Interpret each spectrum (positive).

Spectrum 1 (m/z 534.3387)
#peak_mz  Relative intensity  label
175.148  1000  C13H19+
173.133  489  C13H17+
147.117  483  C11H15+
471.309  454  C29H43O5+ loss of CH5NO2
95.086  419  C7H11+
453.299  415  C29H41O4+ loss of CH7NO3
81.070  384  C6H9+
121.102  383  C9H13+
229.143  377  C12H21O4+
119.086  372  C9H11+
233.153  358  C15H21O2+
107.086  354  C8H11+
109.101  352  C8H13+
159.117  317  C12H15+
111.081  313  C7H11O+
187.148  290  C14H19+
221.154  286  C14H21O2+
161.133  278  C12H17+
Assignment: C30H48NO7+; most likely C30H44O7 as [M+NH4]+. No structure assigned. (p = 0.73). Retention time: 4.4 min.

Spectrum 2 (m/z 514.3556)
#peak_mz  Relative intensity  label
514.354  1000  C28H52NO5S+ (precursor)
279.170  158
119.086  152  C9H11+
173.133  136  C13H17+
185.132  126  C14H17+
95.086  126  C7H11+
159.117  117  C12H15+
145.101  113  C11H13+
199.148  107  C15H19+
109.101  103  C8H13+
455.314  101
133.101  96  C10H13+
81.070  93  C6H9+
147.117  93  C11H15+
175.148  82  C13H19+
187.149  74  C14H19+
161.133  73  C12H17+
297.182  69
Assignment: Tentative composition C28H52NO5S+. A better scan would help confirm this. (p = 0.72). Retention time: 4.4 min.

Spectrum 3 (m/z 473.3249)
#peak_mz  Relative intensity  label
140.068  1000
173.133  795  C13H17+
161.133  696  C12H17+
95.086  635  C7H11+
159.117  630  C12H15+
187.148  584  C14H19+
119.086  570  C9H11+
175.148  472  C13H19+
145.101  452  C11H13+
133.101  448  C10H13+
147.117  423  C11H15+
185.133  403  C14H17+
107.086  397  C8H11+
199.148  340  C15H19+
121.101  334  C9H13+
81.070  320  C6H9+
109.101  317  C8H13+
189.164  316  C14H21+
Assignment: Tentative composition C29H45O5+. (p = 0.78). Retention time: 4.4 min.

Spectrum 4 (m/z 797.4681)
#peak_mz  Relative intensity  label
141.018  1000  C6H5O4+
423.363  454  C30H47O+
203.180  397  C15H23+
109.101  387  C8H13+
95.086  359  C7H11+
85.029  320  C4H5O2+
441.373  298  C30H49O2+
163.060  284  C6H11O5+
217.195  220  C16H25+
91.039  212  C3H7O3+
135.117  209  C10H15+
149.133  203  C11H17+
177.164  203  C13H21+
163.148  202  C12H19+
145.050  201  C6H9O4+
175.148  192  C13H19+
189.164  190  C14H21+
121.101  187  C9H13+
Assignment: [M+H]+ of C42H68O14; a weak lead is Soyasaponin III, CC1(C)CC(O)C2(C)CCC3(C)C(=CCC4C5(C)CCC(OC6OC(C(=O)O)C(O)C(O)C6OC6OC(CO)C(O)C(O)C6O)C(C)(CO)C5CCC43C)C2C1 or something close to it. (p = 0.52). Retention time: 4.5 min.
Ranked candidates for C42H68O14 [M+H]+: Soyasaponin III, CC1(C)CC(O)C2(C)CCC3(C)C(=CCC4C5(C)CCC(OC6OC(C(=O)O)C(O)C(O)C6OC6OC(CO)C(O)C(O)C6O)C(C)(CO)C5CCC43C)C2C1 0.29; not listed 0.71

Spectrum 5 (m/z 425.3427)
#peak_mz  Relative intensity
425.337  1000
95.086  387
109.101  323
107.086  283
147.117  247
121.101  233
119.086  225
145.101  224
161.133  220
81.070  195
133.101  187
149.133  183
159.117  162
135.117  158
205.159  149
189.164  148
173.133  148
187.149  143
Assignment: Fragments with one fitting formula: 173.133 C13H17+, 161.133 C12H17+, 159.117 C12H15+, 149.133 C11H17+, 147.117 C11H15+, 145.101 C11H13+, 135.117 C10H15+, 133.101 C10H13+, 121.101 C9H13+, 119.086 C9H11+, 109.101 C8H13+, 107.086 C8H11+, 95.086 C7H11+, 81.070 C6H9+. Retention time: 4.5 min.

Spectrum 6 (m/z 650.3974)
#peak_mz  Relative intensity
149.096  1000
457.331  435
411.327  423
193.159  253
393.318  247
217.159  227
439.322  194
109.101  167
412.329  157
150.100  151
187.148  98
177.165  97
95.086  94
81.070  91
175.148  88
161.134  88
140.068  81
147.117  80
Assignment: Fragments with one fitting formula: 161.134 C12H17+, 147.117 C11H15+, 109.101 C8H13+, 95.086 C7H11+, 81.070 C6H9+. Retention time: 4.5 min.

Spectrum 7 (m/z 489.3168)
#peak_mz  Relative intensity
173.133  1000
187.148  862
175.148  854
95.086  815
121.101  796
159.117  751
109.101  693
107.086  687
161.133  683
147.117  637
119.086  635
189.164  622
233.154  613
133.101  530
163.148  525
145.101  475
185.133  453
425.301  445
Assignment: Losses from the precursor: CH2O2 + H2O to 425.301. Fragments with one fitting formula: 173.133 C13H17+, 163.148 C12H19+, 161.133 C12H17+, 159.117 C12H15+, 147.117 C11H15+, 145.101 C11H13+, 133.101 C10H13+, 121.101 C9H13+, 119.086 C9H11+, 109.101 C8H13+, 107.086 C8H11+, 95.086 C7H11+. Ranked ion formulas (unconfirmed): C24H45N2O8+ 0.16. Retention time: 4.5 min.

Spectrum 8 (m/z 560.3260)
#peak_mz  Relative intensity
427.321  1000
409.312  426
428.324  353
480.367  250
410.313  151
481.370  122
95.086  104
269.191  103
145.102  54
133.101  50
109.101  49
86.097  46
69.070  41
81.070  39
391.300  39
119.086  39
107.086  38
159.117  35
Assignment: Tentative composition C28H50NO8S+. Retention time: 4.5 min.

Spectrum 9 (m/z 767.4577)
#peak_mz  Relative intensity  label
141.018  1000  C6H5O4+
423.363  671  C30H47O+
203.180  554  C15H23+
95.086  541  C7H11+
441.373  509  C30H49O2+
109.101  508  C8H13+
163.148  340  C12H19+
135.117  327  C10H15+
189.164  320  C14H21+
217.196  294  C16H25+
177.164  279  C13H21+
149.133  278  C11H17+
161.133  277  C12H17+
121.101  275  C9H13+
175.148  255  C13H19+
107.086  252  C8H11+
424.366  221
133.101  221  C10H13+
Assignment: [M+H]+ of C41H66O13; probably Soyasaponin IV, CC1(C)CC(O)C2(C)CCC3(C)C(=CCC4C5(C)CCC(OC6OC(C(=O)O)C(O)C(O)C6OC6OCC(O)C(O)C6O)C(C)(CO)C5CCC43C)C2C1 or a near isomer. Likely class: Prenol lipids. (p = 0.89). Retention time: 4.5 min.
Ranked candidates for C41H66O13 [M+H]+: Soyasaponin IV, CC1(C)CC(O)C2(C)CCC3(C)C(=CCC4C5(C)CCC(OC6OC(C(=O)O)C(O)C(O)C6OC6OCC(O)C(O)C6O)C(C)(CO)C5CCC43C)C2C1 0.18; not listed 0.82

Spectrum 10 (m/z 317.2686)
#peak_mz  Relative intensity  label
97.101  1000  C7H13+
83.086  899  C6H11+
69.070  773  C5H9+
81.070  558  C6H9+
95.086  547  C7H11+
263.237  469  C18H31O+ loss of 3 H2O
111.117  468  C8H15+
245.227  368  C18H29+ loss of H8O4
109.101  357  C8H13+
281.247  331  C18H33O2+ loss of 2 H2O
121.101  301  C9H13+ loss of C9H24O4
149.133  276  C11H17+ loss of C7H20O4
55.055  271  C4H7+
135.117  269  C10H15+ loss of C8H22O4
57.070  264  C4H9+
147.117  224  C11H15+ loss of C7H22O4
67.055  223  C5H7+
161.133  218  C12H17+ loss of C6H20O4
Assignment: [M+H]+ of C18H36O4; probably 9,10-Dihydroxystearic acid, CCCCCCCCC(O)C(O)CCCCCCCC(=O)O or a near isomer. Likely class: Fatty Acyls. (p = 0.83). Retention time: 4.5 min.

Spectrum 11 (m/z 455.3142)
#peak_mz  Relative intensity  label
140.068  1000
95.086  496  C7H11+
159.117  393  C12H15+
187.149  332  C14H19+
121.101  316  C9H13+
173.133  273  C13H17+
107.086  270  C8H11+
109.101  254  C8H13+
147.117  249  C11H15+
81.070  242  C6H9+
163.149  233  C12H19+
145.101  230  C11H13+
161.133  228  C12H17+
133.101  220  C10H13+
119.086  218  C9H11+
189.164  200  C14H21+
175.148  200  C13H19+
149.133  182  C11H17+
Assignment: Composition C29H43O4+; not identified further. (p = 1.00). Retention time: 4.5 min.

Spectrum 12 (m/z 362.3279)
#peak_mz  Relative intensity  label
57.070  1000  C4H9+
173.117  894  C9H17O3+ loss of C11H27NO
109.102  740  C8H13+
149.024  733
95.086  624  C7H11+
93.070  614  C7H9+
81.070  556  C6H9+
255.174  544
67.055  543  C5H7+
155.107  503  C9H15O2+
72.081  499
107.086  496  C8H11+
164.079  484
125.096  481  C8H13O+
163.075  449
121.101  445  C9H13+
69.070  435  C5H9+
345.281  431
Assignment: Tentative composition C20H44NO4+. A better scan would help confirm this. (p = 0.86). Retention time: 4.5 min.

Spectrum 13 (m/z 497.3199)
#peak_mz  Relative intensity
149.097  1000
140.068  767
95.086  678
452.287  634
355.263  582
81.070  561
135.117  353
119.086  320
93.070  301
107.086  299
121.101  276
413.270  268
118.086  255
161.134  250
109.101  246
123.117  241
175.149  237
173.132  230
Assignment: Fragments with one fitting formula: 173.132 C13H17+, 149.097 C10H13O+, 135.117 C10H15+, 123.117 C9H15+, 121.101 C9H13+, 119.086 C9H11+, 118.086 C5H12NO2+, 109.101 C8H13+, 107.086 C8H11+, 95.086 C7H11+, 93.070 C7H9+, 81.070 C6H9+. Retention time: 4.6 min.

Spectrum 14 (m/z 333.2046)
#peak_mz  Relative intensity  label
149.060  1000  C9H9O2+ loss of C11H20O2
333.204  379  C20H29O4+ (precursor)
173.118  138  C9H17O3+ loss of C11H12O
309.669  137
150.063  135
165.091  122  C10H13O2+ loss of C10H16O2
109.101  84  C8H13+
105.034  80  C7H5O+
203.107  80  C13H15O2+ loss of C7H14O2
310.171  68
315.195  61  C20H27O3+ loss of H2O
155.107  60  C9H15O2+ loss of C11H14O2
95.086  51  C7H11+
279.232  44
297.185  43  C20H25O2+ loss of 2 H2O
81.070  42  C6H9+
69.070  39
121.101  35
Assignment: C20H29O4+; most likely C20H28O4 as [M+H]+. No structure assigned. (p = 0.84). Retention time: 4.6 min.
Ranked candidates for C20H28O4 [M+H]+: 7'-carboxy-gamma-tocotrienol, CC(=CCCC1(C)CCc2cc(O)c(C)c(C)c2O1)CCC(=O)O 0.04; COC(=O)C(C)=CCCC1(C)CCc2c(C)c(O)c(C)c(C)c2O1 (in silico) 0.04; COC(=O)C1(C)CCCC2(C)c3cc(OC)c(OC)cc3CCC12 0.03; not listed 0.89

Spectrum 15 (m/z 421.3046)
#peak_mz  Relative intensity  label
114.092  1000  C6H12NO+
403.296  970  C24H39N2O3+ loss of H2O
131.118  302  C6H15N2O+
404.300  280
255.175  203
72.081  192  C4H10N+
95.086  189  C7H11+
70.066  188  C4H8N+
421.302  183  C24H41N2O4+ (precursor)
344.258  169  C22H34NO2+ loss of C2H7NO2
245.190  167  C17H25O+ loss of C7H16N2O3
273.185  137  C18H25O2+ loss of C6H16N2O2
81.070  135  C6H9+
112.076  130  C6H10NO+
67.055  121  C5H7+
109.101  116  C8H13+
147.080  92  C10H11O+
157.099  91
Assignment: C24H41N2O4+; most likely C24H40N2O4 as [M+H]+. No structure assigned. (p = 0.80). Retention time: 4.6 min.

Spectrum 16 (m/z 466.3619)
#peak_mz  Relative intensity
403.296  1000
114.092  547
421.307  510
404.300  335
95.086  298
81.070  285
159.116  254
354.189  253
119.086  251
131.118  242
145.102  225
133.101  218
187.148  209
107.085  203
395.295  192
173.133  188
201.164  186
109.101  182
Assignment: Fragments with one fitting formula: 173.133 C13H17+, 159.116 C12H15+, 145.102 C11H13+, 133.101 C10H13+, 119.086 C9H11+, 109.101 C8H13+, 107.085 C8H11+, 95.086 C7H11+, 81.070 C6H9+. Retention time: 4.6 min.

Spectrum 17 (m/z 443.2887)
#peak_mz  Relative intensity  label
443.289  1000  C24H40N2NaO4+ (precursor)
85.029  425  C4H5O2+
60.081  72  C3H10N+
95.086  60  C7H11+
69.070  41  C5H9+
81.070  37  C6H9+
83.086  37  C6H11+
109.101  36  C8H13+
121.101  32  C9H13+
144.102  28  C7H14NO2+
97.101  26  C7H13+
119.086  26  C9H11+
133.101  25  C10H13+
147.117  25  C11H15+
107.086  25  C8H11+
135.117  25  C10H15+
86.032  25
159.117  25  C12H15+
Assignment: C24H40N2NaO4+; most likely C24H40N2O4 as [M+Na]+. No structure assigned. This ion alone may not settle the call. (p = 0.74). Retention time: 4.6 min.

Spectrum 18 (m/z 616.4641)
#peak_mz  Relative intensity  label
59.050  1000  C3H7O+
117.091  355  C6H13O2+
175.133  133  C9H19O3+
57.034  64  C3H5O+
233.175  44  C12H25O4+
115.075  35
60.053  23
101.096  20
Assignment: [M+NH4]+ of C30H62O11, probably PPG (10), CC(O)COC(C)COC(C)COC(C)COC(C)COC(C)COC(C)COC(C)COC(C)COC(C)CO. (p = 0.81). Retention time: 4.6 min.
Ranked candidates for C30H62O11 [M+NH4]+: PPG (10), CC(O)COC(C)COC(C)COC(C)COC(C)COC(C)COC(C)COC(C)COC(C)COC(C)CO 0.81; CC(O)COC(C)COC(C)COC(C)COC(C)COCC(C)OCC(C)OCC(C)OCC(C)OCC(C)O 0.06; not listed 0.13

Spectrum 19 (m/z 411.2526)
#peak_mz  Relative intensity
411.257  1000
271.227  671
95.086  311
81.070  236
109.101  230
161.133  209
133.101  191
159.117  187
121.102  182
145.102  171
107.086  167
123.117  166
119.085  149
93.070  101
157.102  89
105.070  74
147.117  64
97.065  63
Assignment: Ranked ion formulas (unconfirmed): C26H35O4+ 0.77. Top candidate: [M+H]+ of C26H34O4. Under C26H35O4+: assigned ions: 161.133 C12H17+, 159.117 C12H15+, 157.102 C12H13+, 147.117 C11H15+, 145.102 C11H13+, 133.101 C10H13+, 123.117 C9H15+, 121.102 C9H13+, 119.085 C9H11+, 109.101 C8H13+, 107.086 C8H11+, 105.070 C8H9+, 97.065 C6H9O+, 95.086 C7H11+, 93.070 C7H9+, 81.070 C6H9+. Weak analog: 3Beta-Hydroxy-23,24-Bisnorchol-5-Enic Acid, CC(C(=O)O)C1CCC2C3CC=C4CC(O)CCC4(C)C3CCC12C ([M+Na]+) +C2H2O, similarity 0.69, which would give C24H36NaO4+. Retention time: 4.6 min.

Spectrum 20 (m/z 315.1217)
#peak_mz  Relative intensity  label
149.060  1000  C9H9O2+ (piece *CCOC(=O)c1ccccc1)
105.034  128  C7H5O+ benzoyl
150.063  102
184.076  28
95.086  27
Assignment: [M+H]+ of C18H18O5, probably Diethylene glycol dibenzoate, O=C(OCCOCCOC(=O)c1ccccc1)c1ccccc1. (p = 0.84). Retention time: 4.6 min.
Ranked candidates for C18H18O5 [M+H]+: Diethylene glycol dibenzoate, O=C(OCCOCCOC(=O)c1ccccc1)c1ccccc1 0.84; not listed 0.16

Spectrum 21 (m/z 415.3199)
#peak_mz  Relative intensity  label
415.322  1000  C27H43O3+ (precursor)
397.311  854  C27H41O2+ loss of H2O
159.117  715  C12H15+
107.086  577  C8H11+
147.117  493  C11H15+
95.086  457  C7H11+
145.101  450  C11H13+
303.232  430  C20H31O2+ loss of C7H12O
289.216  409  C19H29O2+ loss of C8H14O
119.086  379  C9H11+
109.101  376  C8H13+
161.133  360  C12H17+
133.101  351  C10H13+
121.101  332  C9H13+
97.101  316  C7H13+
81.070  311  C6H9+
89.060  278
267.122  275
Assignment: [M+H-2H2O]+ of C27H46O5; probably trihydroxycholestanoic acid, CC(CCCC(C)C1CCC2C3C(O)CC4CC(O)CCC4(C)C3CC(O)C12C)C(=O)O or a near isomer. (p = 0.80). Retention time: 4.6 min.
Ranked candidates for C27H46O5 [M+H-2H2O]+: trihydroxycholestanoic acid, CC(CCCC(C)C1CCC2C3C(O)CC4CC(O)CCC4(C)C3CC(O)C12C)C(=O)O 0.20; CC(CCCC(C)C1CC(O)C2C3C(O)CC4CC(O)CCC4(C)C3CCC12C)C(=O)O 0.06; CCC1C(O)C2C(CC(O)C3(C)C(C(C)CC(C)C(=O)O)CCC23)C2(C)CCC(O)CC12 0.04; not listed 0.70

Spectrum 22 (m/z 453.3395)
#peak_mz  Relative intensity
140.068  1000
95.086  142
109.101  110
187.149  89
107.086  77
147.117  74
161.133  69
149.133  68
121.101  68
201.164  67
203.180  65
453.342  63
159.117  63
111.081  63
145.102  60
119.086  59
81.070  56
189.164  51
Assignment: Tentative composition C30H45O3+. A better scan would help confirm this. Some main peaks are unassigned, so the spectrum may be mixed. Retention time: 4.6 min.

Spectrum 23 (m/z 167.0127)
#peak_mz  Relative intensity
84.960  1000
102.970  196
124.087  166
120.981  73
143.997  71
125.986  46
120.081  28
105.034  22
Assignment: Probably not a sample metabolite as such: calcium adduct ion, CaC5H7N2O2+. (p = 0.89). Retention time: 4.6 min.

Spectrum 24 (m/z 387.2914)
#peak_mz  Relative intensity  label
353.247  1000  C24H33O2+ loss of CH6O
371.260  989  C24H35O3+ loss of CH4
89.060  642
95.086  607  C7H11+
109.101  567  C8H13+
325.275  500
81.070  474  C6H9+
335.237  474  C24H31O+ loss of CH8O2
147.117  377  C11H15+
159.117  365  C12H15+
354.248  360
74.097  358
265.217  356  C17H29O2+ loss of C8H10O
307.241  350  C23H31+ loss of C2H8O3
121.101  343  C9H13+
123.117  338  C9H15+
135.117  332  C10H15+
145.101  331  C11H13+
Assignment: Composition C25H39O3+; not identified further. Likely class: Steroids and steroid derivatives. A better scan would help confirm this. (p = 0.94). Retention time: 4.6 min.
Ranked candidates: COC(=O)CCC(C)C1CCC2C3=CC=C4CC(O)CCC4(C)C3CCC21C as [M+H]+ 0.19; COC(=O)CCC(C)C1CCC2C3CC(=O)C4CC=CCC4(C)C3CCC12C as [M+H]+ 0.07; COC(=O)CCC(C)C1CCC2C3C(O)C(O)C4CC(O)CCC4(C)C3CCC12C as [M+H-2H2O]+ 0.05; not listed 0.69

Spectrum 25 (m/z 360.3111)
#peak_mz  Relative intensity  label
279.232  1000  C18H31O2+ loss of C2H11NO2
81.070  745  C6H9+
95.086  713  C7H11+
109.101  677  C8H13+
163.076  664
297.242  457  C18H33O3+ loss of C2H9NO
123.117  372  C9H15+
93.070  318  C7H9+
261.222  308  C18H29O+ loss of C2H13NO3
121.101  294  C9H13+
67.055  294  C5H7+
105.034  277  C7H5O+
147.117  241  C11H15+
135.117  238  C10H15+
107.086  237  C8H11+
280.236  200
83.086  192  C6H11+
263.192  187
Assignment: C20H42NO4+; most likely C20H38O4 as [M+NH4]+. No structure assigned. A better scan would help confirm this. (p = 0.80). Retention time: 4.7 min.

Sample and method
Organism or sample type: Mus musculus
Instrument: Q Exactive
Study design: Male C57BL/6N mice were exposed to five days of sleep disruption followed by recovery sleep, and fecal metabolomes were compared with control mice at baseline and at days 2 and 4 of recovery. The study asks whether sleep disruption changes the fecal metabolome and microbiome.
Strain: C57BL/6N
Method: C18 UHPLC, Q Exactive, positive mode
Material: feces
Project: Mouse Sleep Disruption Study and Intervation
Tags: Sleep Disruption
